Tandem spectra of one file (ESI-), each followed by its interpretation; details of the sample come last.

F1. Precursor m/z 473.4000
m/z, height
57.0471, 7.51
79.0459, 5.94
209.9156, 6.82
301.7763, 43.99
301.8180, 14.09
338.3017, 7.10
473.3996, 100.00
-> Tentative composition C31H53O3-. This scan alone may not settle the call. RT 8.7 min. Collision energy 40.

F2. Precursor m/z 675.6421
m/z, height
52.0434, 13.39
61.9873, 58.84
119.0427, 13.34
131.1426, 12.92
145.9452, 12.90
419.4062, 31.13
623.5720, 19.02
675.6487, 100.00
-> Likely inorganic or metal-containing ion. This scan alone may not settle the call. RT 8.7 min. Collision energy 40.

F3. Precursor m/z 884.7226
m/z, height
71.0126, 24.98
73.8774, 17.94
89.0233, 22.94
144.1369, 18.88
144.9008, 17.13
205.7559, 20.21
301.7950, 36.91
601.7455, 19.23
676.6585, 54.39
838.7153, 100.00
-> Tentative composition C51H98NO10-. This scan alone may not settle the call. RT 8.7 min. Collision energy 40.
Annotated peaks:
m/z 838.7153 C50H96NO8- (loss of CH2O2)
m/z 676.6585 C44H86NO3-
m/z 89.0233 C3H5O3-

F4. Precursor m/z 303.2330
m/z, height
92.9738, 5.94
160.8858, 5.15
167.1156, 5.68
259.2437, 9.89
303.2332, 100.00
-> Tentative composition C20H31O2-. May be an in-source fragment. RT 8.7 min. Collision energy 40.

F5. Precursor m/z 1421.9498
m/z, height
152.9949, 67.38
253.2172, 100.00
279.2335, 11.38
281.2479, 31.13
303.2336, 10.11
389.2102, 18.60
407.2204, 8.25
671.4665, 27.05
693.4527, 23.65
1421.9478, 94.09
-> Tentative composition C79H139O17P2-. Class: Glycerophospholipids. This scan alone may not settle the call. RT 8.7 min. Collision energy 40.
Annotated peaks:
m/z 1421.9478 C79H139O17P2- (precursor)
m/z 407.2204 C19H36O7P-
m/z 281.2479 C18H33O2-
m/z 253.2172 C16H29O2-
m/z 152.9949 C3H6O5P-

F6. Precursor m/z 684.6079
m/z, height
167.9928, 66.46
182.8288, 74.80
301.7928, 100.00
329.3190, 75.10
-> Composition C42H83ClNO3-; not identified further. This ion alone may not settle the call. Much of the strong signal is not assigned to this ion. RT 8.7 min. Collision energy 40.

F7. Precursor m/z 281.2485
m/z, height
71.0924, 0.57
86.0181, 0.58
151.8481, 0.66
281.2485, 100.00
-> Tentative composition C18H33O2-. May be an in-source fragment. RT 8.7 min. Collision energy 40.

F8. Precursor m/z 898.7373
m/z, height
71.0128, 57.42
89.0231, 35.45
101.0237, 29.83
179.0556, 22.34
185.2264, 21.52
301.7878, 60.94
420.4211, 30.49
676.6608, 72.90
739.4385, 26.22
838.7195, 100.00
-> C52H100NO10-; most likely C50H97NO8 as [M+CH3COO]-. No structure assigned. RT 8.7 min. Collision energy 40.

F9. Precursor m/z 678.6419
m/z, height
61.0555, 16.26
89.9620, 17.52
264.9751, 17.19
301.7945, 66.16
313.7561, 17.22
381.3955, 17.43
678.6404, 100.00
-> Likely inorganic or metal-containing ion. RT 8.7 min. Collision energy 40.

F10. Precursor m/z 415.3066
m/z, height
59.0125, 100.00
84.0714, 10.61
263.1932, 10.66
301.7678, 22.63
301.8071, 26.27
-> Tentative composition C23H43O6-. This scan alone may not settle the call. RT 8.7 min. Collision energy 40.

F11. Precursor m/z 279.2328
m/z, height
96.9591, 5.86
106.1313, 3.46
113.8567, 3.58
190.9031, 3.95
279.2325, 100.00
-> Tentative composition C18H31O2-. May be an in-source fragment. RT 8.7 min. Collision energy 40.

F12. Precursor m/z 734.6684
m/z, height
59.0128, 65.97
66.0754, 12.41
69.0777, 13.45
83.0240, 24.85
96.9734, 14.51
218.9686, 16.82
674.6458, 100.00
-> Tentative composition C46H88NO5-. RT 8.7 min. Collision energy 40.
Annotated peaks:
m/z 674.6458 C44H84NO3- (loss of C2H4O2)
m/z 59.0128 C2H3O2-

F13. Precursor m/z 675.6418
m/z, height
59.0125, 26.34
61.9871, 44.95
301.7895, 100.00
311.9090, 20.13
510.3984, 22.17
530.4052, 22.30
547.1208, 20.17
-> Likely inorganic or metal-containing ion. This scan alone may not settle the call. RT 8.7 min. Collision energy 40.

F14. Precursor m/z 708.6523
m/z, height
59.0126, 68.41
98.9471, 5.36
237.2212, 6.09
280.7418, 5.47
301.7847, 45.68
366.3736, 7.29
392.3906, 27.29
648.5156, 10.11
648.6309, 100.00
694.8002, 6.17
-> Composition C44H86NO5-; not identified further. This scan alone may not settle the call. RT 8.8 min. Collision energy 40.

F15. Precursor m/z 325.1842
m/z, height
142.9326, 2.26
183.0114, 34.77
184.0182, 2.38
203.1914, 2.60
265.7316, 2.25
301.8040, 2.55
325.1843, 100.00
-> [M-H]- of C18H30O3S; a weak lead is Dodecylbenzenesulfonic acid, CCCCCCCCCCCCc1ccc(S(=O)(=O)O)cc1 or something close to it. Class: Benzene and substituted derivatives. RT 8.8 min. Collision energy 40.
Possible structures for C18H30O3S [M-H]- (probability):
0.62 Dodecylbenzenesulfonic acid, CCCCCCCCCCCCc1ccc(S(=O)(=O)O)cc1
0.03 4-dodecan-3-ylbenzenesulfonic acid, CCCCCCCCCC(CC)c1ccc(S(=O)(=O)O)cc1
0.35 not listed
Annotated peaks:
m/z 325.1843 C18H29O3S- (precursor)
m/z 183.0114 C8H7O3S- (loss of C10H22)

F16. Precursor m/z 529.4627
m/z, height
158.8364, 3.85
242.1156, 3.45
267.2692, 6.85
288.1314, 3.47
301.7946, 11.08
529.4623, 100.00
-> Tentative composition C35H61O3-. This scan alone may not settle the call. RT 8.8 min. Collision energy 40.

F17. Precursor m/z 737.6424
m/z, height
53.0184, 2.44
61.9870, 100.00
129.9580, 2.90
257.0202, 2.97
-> Tentative composition C44H85N2O6-. RT 8.8 min. Collision energy 40.

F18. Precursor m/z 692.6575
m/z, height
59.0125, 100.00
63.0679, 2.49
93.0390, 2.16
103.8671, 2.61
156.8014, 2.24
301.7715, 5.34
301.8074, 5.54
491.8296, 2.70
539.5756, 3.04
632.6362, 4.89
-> Tentative composition C44H86NO4-. This ion alone may not settle the call. RT 8.8 min. Collision energy 40.

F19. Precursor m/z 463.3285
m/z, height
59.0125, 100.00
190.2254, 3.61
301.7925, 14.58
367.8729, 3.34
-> Tentative composition C24H47O8-. RT 8.8 min. Collision energy 40.

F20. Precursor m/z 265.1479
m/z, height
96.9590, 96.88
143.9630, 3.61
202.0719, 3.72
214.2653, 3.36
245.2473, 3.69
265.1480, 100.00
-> Tentative composition C12H25O4S-. RT 8.8 min. Collision energy 40.
Possible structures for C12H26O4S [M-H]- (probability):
0.30 Dodecyl sulfate, CCCCCCCCCCCCOS(=O)(=O)O
0.70 not listed
Annotated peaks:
m/z 265.1480 C12H25O4S- (precursor)
m/z 96.9590 HO4S- (loss of C12H24)

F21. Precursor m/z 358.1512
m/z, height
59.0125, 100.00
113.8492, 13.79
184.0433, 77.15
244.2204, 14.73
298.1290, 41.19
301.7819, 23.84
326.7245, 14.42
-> Tentative composition C16H24NO8-. Much of the strong signal is not assigned to this ion. RT 8.8 min. Collision energy 40.

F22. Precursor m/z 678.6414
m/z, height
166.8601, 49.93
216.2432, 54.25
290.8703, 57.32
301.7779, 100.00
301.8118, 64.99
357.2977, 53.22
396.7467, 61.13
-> Likely inorganic or metal-containing ion. RT 8.8 min. Collision energy 40.

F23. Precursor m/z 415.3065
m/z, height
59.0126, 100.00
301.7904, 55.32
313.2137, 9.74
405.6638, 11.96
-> Tentative composition C23H43O6-. This scan alone may not settle the call. RT 8.8 min. Collision energy 40.

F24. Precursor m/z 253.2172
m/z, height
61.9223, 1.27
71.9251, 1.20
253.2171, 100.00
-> Tentative composition C16H29O2-. This scan alone may not settle the call. RT 8.8 min. Collision energy 40.

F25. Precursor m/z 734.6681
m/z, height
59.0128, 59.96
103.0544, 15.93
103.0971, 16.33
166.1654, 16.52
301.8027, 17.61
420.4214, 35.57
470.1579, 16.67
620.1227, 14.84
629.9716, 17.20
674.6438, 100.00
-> C46H88NO5-; most likely C44H85NO3 as [M+CH3COO]-. No structure assigned. RT 8.8 min. Collision energy 40.
Annotated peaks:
m/z 674.6438 C44H84NO3- (loss of C2H4O2)
m/z 420.4214 C28H54NO-
m/z 103.0544 C8H7-
m/z 59.0128 C2H3O2-

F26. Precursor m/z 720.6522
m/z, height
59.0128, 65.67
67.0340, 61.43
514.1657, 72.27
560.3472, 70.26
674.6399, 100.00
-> Tentative composition C45H86NO5-. Much of the strong signal is not assigned to this ion. RT 8.8 min. Collision energy 40.

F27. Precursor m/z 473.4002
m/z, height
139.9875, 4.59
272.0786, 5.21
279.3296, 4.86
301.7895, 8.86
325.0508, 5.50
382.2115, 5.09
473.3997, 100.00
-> Tentative composition C31H53O3-. This scan alone may not settle the call. RT 8.8 min. Collision energy 40.

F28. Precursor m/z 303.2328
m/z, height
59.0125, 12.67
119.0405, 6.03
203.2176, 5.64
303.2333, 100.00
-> Tentative composition C20H31O2-. This scan alone may not settle the call. RT 8.8 min. Collision energy 40.

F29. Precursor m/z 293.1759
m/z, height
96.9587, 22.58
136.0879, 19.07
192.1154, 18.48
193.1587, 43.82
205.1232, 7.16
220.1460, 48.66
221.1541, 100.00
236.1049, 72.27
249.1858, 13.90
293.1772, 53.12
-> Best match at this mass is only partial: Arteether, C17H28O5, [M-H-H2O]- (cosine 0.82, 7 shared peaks). Tentative formulas, best first: C17H25O4- (score 0.88, explains 55%). Assuming C17H25O4-: peaks explained: 249.1858 C16H25O2-, 221.1541 C14H21O2-, 205.1232 C13H17O2-, 193.1587 C13H21O-. Mass differences fit CO2 to 249.1858. RT 8.8 min. Collision energy 40.

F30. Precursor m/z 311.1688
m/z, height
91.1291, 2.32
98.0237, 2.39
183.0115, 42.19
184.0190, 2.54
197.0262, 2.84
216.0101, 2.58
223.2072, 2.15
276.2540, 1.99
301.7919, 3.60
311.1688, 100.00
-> C17H27O3S-; most likely C17H28O3S as [M-H]-. No structure assigned. This scan alone may not settle the call. RT 8.8 min. Collision energy 40.
Possible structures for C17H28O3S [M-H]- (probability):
0.21 4-undecan-3-ylbenzenesulfonic acid, CCCCCCCCC(CC)c1ccc(S(=O)(=O)O)cc1
0.18 C11-LAS, CCCCCCC(CCCC)c1ccc(S(=O)(=O)O)cc1
0.11 4-undecylbenzenesulfonic acid, CCCCCCCCCCCc1ccc(S(=O)(=O)O)cc1
0.04 4-undecan-2-ylbenzenesulfonic acid, CCCCCCCCCC(C)c1ccc(S(=O)(=O)O)cc1
0.46 not listed
Annotated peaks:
m/z 311.1688 C17H27O3S- (precursor)
m/z 223.2072 C15H27O- (loss of C2O2S)
m/z 183.0115 C8H7O3S- (loss of C9H20)

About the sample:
Organism or sample type: Homo sapiens; Rickettsia parkeri
Instrument: Thermo Q Exactive HF hybrid Orbitrap
Treatment: Rickettsia parkeri infection
Strain: A549
Time: 4 days
Material: A549 cells
Dataset: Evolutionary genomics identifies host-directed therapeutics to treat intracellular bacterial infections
